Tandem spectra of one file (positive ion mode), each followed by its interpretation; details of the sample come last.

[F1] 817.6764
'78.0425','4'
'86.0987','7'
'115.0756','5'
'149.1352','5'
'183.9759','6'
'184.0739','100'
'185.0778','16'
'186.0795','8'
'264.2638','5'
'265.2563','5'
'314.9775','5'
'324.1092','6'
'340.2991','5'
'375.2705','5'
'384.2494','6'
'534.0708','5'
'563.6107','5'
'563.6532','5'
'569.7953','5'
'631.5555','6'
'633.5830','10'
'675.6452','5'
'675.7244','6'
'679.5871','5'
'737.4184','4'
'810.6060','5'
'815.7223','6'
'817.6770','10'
Best ion formula, uncertain: C46H94N2O7P+. Estimated probability 0.74. Elutes at 13.3 min.
Peak formulas, by exact mass: 817.6770 C46H94N2O7P+ (precursor) | 675.6452 C41H88O4P+ | 633.5830 C41H77O4+ | 631.5555 C36H76N2O4P+ | 563.6107 C39H79O+ | 384.2494 C17H39NO6P+ | 340.2991 C24H38N+ | 184.0739 C5H15NO4P+ | 115.0756 C6H11O2+

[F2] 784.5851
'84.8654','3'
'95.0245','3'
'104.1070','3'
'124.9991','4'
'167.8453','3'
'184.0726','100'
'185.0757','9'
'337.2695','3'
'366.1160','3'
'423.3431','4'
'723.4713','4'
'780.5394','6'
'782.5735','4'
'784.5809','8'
Likely formula C44H82NO8P ([M+H]+, ion C44H83NO8P+). Likely class: Glycerophospholipids. Estimated probability 0.99. Elutes at 9.3 min.
Peak formulas, by exact mass: 184.0726 C5H15NO4P+

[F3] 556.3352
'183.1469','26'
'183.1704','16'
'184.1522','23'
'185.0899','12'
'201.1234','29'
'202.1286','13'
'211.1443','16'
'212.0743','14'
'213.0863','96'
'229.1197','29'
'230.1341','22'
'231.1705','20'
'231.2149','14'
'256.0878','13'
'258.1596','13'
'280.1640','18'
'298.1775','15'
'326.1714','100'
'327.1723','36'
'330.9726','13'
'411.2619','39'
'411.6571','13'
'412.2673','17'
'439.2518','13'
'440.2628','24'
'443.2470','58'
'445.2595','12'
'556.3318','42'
Best ion formula, uncertain: C26H46N5O8+. Estimated probability 0.56. Elutes at 3.8 min.
Peak formulas, by exact mass: 556.3318 C26H46N5O8+ (precursor) | 445.2595 C24H35N3O5+• | 443.2470 C20H35N4O7+ | 439.2518 C21H35N4O6+ | 326.1714 C15H24N3O5+ | 280.1640 C14H22N3O3+ | 258.1596 C15H20N3O+ | 231.1705 C11H23N2O3+ | 213.0863 C9H13N2O4+ | 211.1443 C11H19N2O2+ | 201.1234 C9H17N2O3+ | 185.0899 C6H11N5O2+•

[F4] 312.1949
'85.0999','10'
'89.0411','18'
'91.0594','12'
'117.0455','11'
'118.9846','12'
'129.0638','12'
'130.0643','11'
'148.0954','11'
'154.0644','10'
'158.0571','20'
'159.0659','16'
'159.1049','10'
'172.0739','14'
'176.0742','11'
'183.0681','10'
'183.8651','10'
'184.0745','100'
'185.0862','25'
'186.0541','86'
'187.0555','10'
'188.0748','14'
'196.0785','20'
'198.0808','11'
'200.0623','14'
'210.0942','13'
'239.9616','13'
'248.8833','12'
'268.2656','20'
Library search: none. No formula scored well. Fragments with one fitting formula: 148.0954 C6H14NO3+, 85.0999 C6H13+. Elutes at 6.4 min.

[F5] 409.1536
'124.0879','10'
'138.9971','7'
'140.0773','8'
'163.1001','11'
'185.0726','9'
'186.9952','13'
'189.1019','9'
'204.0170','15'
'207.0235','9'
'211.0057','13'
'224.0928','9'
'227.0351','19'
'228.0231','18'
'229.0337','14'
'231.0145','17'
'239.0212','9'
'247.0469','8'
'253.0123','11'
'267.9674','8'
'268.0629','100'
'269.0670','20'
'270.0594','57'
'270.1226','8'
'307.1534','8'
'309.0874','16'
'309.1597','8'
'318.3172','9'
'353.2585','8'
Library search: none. Candidate ion formulas, none certain: C18H25N4O5S+, score 0.12. Elutes at 13.2 min.

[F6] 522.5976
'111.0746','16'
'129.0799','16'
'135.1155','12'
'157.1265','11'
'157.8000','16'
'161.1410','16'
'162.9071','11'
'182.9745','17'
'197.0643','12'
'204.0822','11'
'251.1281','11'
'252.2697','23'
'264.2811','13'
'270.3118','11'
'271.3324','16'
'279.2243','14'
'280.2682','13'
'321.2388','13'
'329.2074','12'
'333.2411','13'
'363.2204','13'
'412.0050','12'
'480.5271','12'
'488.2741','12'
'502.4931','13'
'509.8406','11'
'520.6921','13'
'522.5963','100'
Best ion formula, uncertain: C36H76N+. Much of the strong signal is not assigned to this ion. Elutes at 8.2 min.

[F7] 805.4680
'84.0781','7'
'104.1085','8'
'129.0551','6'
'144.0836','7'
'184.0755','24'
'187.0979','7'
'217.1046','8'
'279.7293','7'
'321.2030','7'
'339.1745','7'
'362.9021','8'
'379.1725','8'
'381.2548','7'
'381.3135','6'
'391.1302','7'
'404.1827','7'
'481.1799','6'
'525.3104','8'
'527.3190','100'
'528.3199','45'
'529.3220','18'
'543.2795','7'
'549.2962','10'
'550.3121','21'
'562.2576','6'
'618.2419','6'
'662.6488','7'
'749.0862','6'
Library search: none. No formula scored well. Fragments with one fitting formula: 129.0551 C6H9O3+. Elutes at 7.5 min.

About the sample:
Sample origin: Pseudomonas aeruginosa
Mass spectrometer: maXis
Sample: strain: PACF09; treatment: bicarbonate
Title: Bicarbonate and Pseudomonas 3D
Tags: 3D Microbial culture
Repository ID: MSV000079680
